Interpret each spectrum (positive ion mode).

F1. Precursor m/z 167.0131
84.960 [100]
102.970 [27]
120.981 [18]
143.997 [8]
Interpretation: Reads as inorganic or metal-containing ion. tR 59 s.

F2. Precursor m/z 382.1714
83.049 [13] C5H7O+
84.044 [23] C4H6NO+
85.029 [10] C4H5O2+
86.060 [9] C4H8NO+
88.076 [9] C4H10NO+
96.044 [16] C5H6NO+
97.029 [10] C5H5O2+
98.060 [18] C5H8NO+
99.044 [9] C5H7O2+
100.076 [11] C5H10NO+
110.060 [10] C6H8NO+
111.044 [20] C6H7O2+
112.075 [7] C6H10NO+
114.055 [7] C5H8NO2+
116.071 [8] C5H10NO2+
126.055 [75] C6H8NO2+
127.039 [9] C6H7O3+
128.071 [13] C6H10NO2+
138.055 [100] C7H8NO2+
140.071 [6] C7H10NO2+
142.087 [7] C7H12NO2+
144.066 [49] C6H10NO3+
146.081 [7] C6H12NO3+
148.097 [7] C6H14NO3+
160.096 [11] C7H14NO3+
168.066 [38] C8H10NO3+
170.081 [33] C8H12NO3+
174.113 [9] C8H16NO3+
186.076 [57] C8H12NO4+ loss of C7H16O6
188.092 [13] C8H14NO4+ loss of C7H14O6
188.129 [10] C9H18NO3+ loss of C6H10O7
190.108 [6] C8H16NO4+ loss of C7H12O6
204.087 [66] C8H14NO5+ loss of C7H14O5
218.103 [9] C9H16NO5+ loss of C6H12O5
364.112 [8]
365.099 [7]
Interpretation: Tentatively alpha-Fucp-(1->3)-GlcpNAcOMe, COC1OC(CO)C(O)C(OC2OC(C)C(O)C(O)C2O)C1NC(C)=O or a related isomer (C15H27NO10, [M+H]+). Likely class: Organooxygen compounds. tR 60 s.

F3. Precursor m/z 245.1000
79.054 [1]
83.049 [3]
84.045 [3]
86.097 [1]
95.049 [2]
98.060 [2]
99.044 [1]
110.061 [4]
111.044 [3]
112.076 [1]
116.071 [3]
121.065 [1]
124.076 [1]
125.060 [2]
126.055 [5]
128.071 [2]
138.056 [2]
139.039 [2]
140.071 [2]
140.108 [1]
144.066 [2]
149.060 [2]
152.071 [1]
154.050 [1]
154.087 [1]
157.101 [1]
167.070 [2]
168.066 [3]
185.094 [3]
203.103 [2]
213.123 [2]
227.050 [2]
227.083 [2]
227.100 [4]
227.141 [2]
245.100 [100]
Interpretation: Small ions: 168.066 C8H10NO3+, 157.101 C12H13+, 152.071 C8H10NO2+, 140.071 C7H10NO2+, 138.056 C7H8NO2+, 128.071 C6H10NO2+, 126.055 C6H8NO2+, 124.076 C7H10NO+, 121.065 C8H9O+, 116.071 C5H10NO2+, 112.076 C6H10NO+, 110.061 C6H8NO+, 98.060 C5H8NO+, 95.049 C6H7O+, 86.097 C5H12N+, 84.045 C4H6NO+, 83.049 C5H7O+, 79.054 C6H7+. tR 62 s.

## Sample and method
Source given for the study: environmental samples
Mass spectrometer: Q Exactive
Method: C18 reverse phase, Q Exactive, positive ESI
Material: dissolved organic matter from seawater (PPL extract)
Extract: solid phase extraction (PPL), methanol
Data set: Lab ETNP 2017 and 2018
Tags: DOM, marine metabolomes
Repository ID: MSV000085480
